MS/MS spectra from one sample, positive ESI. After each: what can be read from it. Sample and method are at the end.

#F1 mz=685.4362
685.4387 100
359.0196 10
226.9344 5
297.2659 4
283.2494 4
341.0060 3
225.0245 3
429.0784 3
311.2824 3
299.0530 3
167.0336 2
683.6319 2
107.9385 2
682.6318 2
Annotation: Ion formula C42H63NaO4P+; adduct and structure open. Another ion of the same compound would help confirm this. Eluted at 8.9 min.

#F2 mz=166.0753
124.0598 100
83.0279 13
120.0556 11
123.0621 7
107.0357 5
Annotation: Formula: undetermined. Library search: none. Eluted at 9.2 min.

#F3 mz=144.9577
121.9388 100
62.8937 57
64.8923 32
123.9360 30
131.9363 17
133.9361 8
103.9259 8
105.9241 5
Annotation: Reads as inorganic or metal-containing ion. Estimated probability 0.80. Eluted at 9.2 min.

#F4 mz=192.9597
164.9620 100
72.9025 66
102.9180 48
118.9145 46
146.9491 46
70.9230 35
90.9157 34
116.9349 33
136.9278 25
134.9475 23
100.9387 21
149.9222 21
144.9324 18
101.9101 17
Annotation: Reads as inorganic or metal-containing ion. Estimated probability 0.80. Eluted at 9.5 min.

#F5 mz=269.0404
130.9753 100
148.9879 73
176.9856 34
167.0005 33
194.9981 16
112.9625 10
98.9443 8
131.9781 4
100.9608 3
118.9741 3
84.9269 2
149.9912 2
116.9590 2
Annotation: Reads as inorganic or metal-containing ion. Estimated probability 0.80. Eluted at 9.5 min.

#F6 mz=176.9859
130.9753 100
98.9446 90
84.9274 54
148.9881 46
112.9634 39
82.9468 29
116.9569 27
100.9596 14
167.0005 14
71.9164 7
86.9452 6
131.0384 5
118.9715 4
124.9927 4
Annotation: Reads as inorganic or metal-containing ion. Estimated probability 0.80. Eluted at 9.6 min.

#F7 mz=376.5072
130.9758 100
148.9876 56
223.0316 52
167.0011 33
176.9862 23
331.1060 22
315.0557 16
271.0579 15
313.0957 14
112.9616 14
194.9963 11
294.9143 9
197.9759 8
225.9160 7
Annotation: Reads as inorganic or metal-containing ion. This scan alone may not settle the call. Estimated probability 0.78. Eluted at 9.6 min.

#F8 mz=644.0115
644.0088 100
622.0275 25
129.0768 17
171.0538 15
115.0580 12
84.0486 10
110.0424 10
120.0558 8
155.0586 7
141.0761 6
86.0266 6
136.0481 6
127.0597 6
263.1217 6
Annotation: Reads as inorganic or metal-containing ion. This scan alone may not settle the call. Estimated probability 0.78. Eluted at 9.7 min.

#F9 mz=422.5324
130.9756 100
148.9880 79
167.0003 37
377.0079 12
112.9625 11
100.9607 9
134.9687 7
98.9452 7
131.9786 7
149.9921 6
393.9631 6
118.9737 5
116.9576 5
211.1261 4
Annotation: Reads as inorganic or metal-containing ion. Estimated probability 0.80. Eluted at 9.7 min.

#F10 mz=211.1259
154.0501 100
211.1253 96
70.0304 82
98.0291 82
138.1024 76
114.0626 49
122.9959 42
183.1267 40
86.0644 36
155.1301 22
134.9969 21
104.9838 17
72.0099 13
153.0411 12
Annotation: Formula: undetermined. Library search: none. Eluted at 9.8 min.

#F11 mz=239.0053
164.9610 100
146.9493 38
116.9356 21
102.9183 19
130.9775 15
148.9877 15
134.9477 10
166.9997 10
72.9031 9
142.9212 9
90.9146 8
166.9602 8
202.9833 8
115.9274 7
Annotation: Reads as inorganic or metal-containing ion. Estimated probability 0.80. Eluted at 9.8 min.

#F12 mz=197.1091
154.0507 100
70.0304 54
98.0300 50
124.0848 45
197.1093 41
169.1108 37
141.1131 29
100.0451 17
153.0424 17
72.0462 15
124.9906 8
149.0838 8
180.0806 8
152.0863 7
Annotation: Reads as inorganic or metal-containing ion. This scan alone may not settle the call. Estimated probability 0.73. Eluted at 9.8 min.

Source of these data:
Organism: Staphylococcus sp.
Mass spectrometer: impact HD
Study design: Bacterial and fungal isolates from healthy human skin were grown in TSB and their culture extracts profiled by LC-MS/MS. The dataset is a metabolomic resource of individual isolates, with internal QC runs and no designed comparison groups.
Medium: TSB
Extract: SPE HLB, 100% MeOH elution
Material: culture extract of skin isolate
Setting: human skin isolate
Study: Human Skin Microbiome Isolates
